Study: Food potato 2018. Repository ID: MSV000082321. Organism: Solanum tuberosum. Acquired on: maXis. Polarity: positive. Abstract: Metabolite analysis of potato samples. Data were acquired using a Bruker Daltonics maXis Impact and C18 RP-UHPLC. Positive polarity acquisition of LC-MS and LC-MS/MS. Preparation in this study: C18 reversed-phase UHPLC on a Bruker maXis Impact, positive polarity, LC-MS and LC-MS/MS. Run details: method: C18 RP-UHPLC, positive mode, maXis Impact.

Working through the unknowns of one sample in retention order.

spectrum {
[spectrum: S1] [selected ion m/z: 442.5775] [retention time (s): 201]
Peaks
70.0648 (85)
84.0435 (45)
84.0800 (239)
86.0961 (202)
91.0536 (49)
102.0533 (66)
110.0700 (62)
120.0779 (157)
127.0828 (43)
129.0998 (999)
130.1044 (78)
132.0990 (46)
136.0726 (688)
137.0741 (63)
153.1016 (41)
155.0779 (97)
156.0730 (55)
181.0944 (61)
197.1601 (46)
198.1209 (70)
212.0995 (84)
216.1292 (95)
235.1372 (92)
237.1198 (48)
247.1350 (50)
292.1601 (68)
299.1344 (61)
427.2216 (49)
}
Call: Small ions: 86.0961 C5H12N+, 70.0648 C4H8N+.

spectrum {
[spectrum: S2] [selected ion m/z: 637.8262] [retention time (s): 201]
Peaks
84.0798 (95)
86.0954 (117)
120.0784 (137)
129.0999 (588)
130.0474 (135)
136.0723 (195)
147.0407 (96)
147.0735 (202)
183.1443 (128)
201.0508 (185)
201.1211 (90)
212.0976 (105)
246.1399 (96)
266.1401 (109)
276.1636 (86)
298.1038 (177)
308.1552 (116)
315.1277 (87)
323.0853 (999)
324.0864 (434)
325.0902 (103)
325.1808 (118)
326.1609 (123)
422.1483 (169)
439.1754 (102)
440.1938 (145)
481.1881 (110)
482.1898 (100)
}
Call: Not annotated.

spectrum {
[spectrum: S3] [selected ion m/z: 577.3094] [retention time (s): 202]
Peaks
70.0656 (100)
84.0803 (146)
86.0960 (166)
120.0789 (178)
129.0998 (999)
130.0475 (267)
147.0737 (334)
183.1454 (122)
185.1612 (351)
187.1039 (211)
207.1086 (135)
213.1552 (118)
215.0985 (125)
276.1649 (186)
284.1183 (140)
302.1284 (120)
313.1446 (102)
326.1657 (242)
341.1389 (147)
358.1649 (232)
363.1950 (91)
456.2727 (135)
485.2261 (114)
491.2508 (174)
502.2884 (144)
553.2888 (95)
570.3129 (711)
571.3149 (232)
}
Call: Small ions: 86.0960 C5H12N+, 84.0803 C5H10N+, 70.0656 C4H8N+.

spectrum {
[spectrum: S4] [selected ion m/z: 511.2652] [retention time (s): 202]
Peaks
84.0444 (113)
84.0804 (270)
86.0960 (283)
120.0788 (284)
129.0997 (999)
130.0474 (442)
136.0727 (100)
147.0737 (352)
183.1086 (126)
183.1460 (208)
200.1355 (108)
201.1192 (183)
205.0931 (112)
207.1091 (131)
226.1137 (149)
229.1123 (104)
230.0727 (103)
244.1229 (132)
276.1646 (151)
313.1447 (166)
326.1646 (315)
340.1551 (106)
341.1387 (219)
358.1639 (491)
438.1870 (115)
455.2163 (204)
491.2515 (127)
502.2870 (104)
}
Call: Small ions: 86.0960 C5H12N+, 84.0804 C5H10N+, 84.0444 C4H6NO+.

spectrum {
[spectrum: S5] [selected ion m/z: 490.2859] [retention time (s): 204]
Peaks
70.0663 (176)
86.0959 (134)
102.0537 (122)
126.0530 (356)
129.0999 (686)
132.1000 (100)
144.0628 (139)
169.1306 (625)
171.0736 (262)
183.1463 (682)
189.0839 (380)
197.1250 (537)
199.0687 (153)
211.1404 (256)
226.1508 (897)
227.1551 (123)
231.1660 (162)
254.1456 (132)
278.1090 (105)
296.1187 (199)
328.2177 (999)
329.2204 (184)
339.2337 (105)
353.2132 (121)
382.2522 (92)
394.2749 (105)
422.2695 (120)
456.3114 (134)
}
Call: Small ions: 86.0959 C5H12N+.

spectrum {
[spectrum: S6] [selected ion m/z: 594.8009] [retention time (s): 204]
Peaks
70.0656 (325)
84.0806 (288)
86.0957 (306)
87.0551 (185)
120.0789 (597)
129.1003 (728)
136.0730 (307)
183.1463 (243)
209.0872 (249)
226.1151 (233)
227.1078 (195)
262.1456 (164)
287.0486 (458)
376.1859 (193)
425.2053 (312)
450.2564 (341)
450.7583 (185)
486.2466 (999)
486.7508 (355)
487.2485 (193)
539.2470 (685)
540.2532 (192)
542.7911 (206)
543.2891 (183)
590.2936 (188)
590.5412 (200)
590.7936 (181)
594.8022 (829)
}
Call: Small ions: 87.0551 C3H7N2O+, 84.0806 C5H10N+, 70.0656 C4H8N+.

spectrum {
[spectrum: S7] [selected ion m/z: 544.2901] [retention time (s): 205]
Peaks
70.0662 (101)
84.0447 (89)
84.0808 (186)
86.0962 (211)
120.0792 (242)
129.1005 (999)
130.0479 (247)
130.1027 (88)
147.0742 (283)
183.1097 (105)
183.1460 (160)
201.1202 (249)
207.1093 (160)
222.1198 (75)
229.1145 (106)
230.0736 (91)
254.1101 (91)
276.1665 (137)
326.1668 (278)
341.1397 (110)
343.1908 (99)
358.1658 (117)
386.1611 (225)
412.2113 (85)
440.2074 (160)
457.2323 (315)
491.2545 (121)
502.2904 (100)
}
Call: Small ions: 86.0962 C5H12N+, 84.0808 C5H10N+, 84.0447 C4H6NO+.

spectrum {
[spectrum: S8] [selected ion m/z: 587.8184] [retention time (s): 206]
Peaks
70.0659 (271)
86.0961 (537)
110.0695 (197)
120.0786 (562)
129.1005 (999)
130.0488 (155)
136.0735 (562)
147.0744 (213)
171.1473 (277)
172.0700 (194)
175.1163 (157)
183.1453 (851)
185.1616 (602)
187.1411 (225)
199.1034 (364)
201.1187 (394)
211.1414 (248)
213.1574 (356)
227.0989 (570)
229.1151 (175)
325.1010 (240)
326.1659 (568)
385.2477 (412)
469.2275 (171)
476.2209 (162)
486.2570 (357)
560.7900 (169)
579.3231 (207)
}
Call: Small ions: 86.0961 C5H12N+, 70.0659 C4H8N+.

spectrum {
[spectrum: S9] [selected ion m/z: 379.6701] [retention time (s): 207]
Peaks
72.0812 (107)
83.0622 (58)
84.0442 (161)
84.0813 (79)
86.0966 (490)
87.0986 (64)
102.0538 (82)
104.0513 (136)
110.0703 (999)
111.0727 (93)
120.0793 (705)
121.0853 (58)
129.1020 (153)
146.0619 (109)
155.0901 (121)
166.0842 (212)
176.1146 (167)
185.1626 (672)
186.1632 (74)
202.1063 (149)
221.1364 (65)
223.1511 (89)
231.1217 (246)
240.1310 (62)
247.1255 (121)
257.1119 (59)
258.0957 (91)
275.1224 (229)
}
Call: Small ions: 86.0966 C5H12N+, 84.0813 C5H10N+, 84.0442 C4H6NO+, 72.0812 C4H10N+.

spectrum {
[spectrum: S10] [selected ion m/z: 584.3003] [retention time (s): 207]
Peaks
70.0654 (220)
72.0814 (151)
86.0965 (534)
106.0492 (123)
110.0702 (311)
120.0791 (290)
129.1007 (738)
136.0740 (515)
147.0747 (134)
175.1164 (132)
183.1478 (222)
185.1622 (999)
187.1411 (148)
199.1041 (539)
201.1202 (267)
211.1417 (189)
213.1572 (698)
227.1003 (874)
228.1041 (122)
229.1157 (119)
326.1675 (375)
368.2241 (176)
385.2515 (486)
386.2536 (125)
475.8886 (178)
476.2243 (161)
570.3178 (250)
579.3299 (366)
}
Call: Small ions: 86.0965 C5H12N+, 72.0814 C4H10N+, 70.0654 C4H8N+.

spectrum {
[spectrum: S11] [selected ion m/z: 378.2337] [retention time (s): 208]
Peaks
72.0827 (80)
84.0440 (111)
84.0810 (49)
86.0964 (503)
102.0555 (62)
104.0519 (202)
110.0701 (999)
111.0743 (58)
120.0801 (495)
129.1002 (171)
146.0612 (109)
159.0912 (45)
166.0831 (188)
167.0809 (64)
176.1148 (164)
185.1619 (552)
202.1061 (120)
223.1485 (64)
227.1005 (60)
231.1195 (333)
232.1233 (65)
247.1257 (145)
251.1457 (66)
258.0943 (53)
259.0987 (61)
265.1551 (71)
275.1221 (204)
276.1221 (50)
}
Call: Small ions: 102.0555 C4H8NO2+, 86.0964 C5H12N+, 84.0440 C4H6NO+.

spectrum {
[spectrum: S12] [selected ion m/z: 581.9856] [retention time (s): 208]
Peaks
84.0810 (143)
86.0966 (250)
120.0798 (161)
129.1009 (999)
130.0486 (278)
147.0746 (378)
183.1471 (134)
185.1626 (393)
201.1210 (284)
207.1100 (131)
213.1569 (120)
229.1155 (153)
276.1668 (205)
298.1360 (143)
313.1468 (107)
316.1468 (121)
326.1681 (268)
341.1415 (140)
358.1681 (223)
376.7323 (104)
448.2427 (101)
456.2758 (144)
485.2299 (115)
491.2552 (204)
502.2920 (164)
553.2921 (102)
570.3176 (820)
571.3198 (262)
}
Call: Small ions: 86.0966 C5H12N+, 84.0810 C5H10N+.

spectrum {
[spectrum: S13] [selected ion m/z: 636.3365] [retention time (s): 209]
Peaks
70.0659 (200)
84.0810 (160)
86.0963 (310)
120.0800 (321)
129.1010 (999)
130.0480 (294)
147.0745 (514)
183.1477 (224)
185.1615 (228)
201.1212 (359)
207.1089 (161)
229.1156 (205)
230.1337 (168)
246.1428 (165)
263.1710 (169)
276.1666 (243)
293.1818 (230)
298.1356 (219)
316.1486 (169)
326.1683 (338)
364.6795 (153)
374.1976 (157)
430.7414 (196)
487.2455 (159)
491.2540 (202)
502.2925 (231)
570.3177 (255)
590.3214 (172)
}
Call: Small ions: 86.0963 C5H12N+, 84.0810 C5H10N+, 70.0659 C4H8N+.

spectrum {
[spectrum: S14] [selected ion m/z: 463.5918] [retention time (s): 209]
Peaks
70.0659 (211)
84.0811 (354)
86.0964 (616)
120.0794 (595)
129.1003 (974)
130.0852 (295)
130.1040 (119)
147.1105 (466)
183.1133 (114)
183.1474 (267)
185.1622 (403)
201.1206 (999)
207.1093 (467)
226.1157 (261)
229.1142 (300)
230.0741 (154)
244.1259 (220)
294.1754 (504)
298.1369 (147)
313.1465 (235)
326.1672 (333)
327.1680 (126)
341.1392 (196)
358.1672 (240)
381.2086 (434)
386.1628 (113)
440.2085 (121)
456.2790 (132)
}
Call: Small ions: 86.0964 C5H12N+, 84.0811 C5H10N+, 70.0659 C4H8N+.

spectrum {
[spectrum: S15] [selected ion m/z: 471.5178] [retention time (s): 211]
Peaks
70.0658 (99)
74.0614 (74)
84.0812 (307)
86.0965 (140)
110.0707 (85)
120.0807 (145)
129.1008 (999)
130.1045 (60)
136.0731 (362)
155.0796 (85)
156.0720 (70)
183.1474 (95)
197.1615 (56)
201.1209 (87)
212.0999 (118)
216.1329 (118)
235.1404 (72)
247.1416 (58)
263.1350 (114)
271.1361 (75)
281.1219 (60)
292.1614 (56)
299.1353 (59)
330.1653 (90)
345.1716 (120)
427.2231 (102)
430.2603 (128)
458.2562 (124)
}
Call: Small ions: 110.0707 C5H8N3+, 86.0965 C5H12N+, 84.0812 C5H10N+, 70.0658 C4H8N+.

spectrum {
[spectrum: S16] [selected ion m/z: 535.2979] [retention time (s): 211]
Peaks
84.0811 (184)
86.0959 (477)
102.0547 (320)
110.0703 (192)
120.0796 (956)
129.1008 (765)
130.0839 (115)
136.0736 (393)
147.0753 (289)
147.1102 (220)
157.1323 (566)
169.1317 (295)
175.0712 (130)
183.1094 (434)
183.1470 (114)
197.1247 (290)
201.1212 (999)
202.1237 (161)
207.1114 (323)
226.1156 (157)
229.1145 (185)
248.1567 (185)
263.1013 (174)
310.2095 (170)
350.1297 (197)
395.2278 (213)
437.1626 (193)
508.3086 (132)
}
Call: Small ions: 102.0547 C4H8NO2+, 86.0959 C5H12N+, 84.0811 C5H10N+.

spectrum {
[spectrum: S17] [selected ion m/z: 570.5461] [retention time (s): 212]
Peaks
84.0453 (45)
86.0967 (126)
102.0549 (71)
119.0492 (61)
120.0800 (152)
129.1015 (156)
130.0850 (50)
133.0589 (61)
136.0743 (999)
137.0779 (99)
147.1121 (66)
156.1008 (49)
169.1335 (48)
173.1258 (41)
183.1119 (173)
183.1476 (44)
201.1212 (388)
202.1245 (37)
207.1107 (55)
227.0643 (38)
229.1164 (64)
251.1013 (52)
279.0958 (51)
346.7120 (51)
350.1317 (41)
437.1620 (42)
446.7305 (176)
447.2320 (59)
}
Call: Small ions: 102.0549 C4H8NO2+, 86.0967 C5H12N+.

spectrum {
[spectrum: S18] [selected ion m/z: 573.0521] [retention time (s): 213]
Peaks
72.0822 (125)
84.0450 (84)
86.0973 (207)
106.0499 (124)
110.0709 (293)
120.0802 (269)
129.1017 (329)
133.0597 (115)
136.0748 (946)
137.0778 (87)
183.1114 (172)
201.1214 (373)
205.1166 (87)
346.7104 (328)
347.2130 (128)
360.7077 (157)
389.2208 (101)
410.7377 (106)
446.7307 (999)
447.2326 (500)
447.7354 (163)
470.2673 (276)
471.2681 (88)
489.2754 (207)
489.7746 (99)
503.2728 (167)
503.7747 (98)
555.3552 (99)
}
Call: Small ions: 110.0709 C5H8N3+, 106.0499 C3H8NO3+, 86.0973 C5H12N+, 84.0450 C4H6NO+.

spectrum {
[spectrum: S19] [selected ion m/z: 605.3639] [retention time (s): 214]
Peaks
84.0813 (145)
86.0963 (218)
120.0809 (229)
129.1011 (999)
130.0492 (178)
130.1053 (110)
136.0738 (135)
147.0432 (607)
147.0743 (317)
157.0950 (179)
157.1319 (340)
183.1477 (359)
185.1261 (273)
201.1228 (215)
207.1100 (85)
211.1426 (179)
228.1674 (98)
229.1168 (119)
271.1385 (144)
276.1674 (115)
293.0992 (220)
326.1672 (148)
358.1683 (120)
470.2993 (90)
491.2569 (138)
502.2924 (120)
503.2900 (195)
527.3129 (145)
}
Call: Small ions: 86.0963 C5H12N+, 84.0813 C5H10N+.
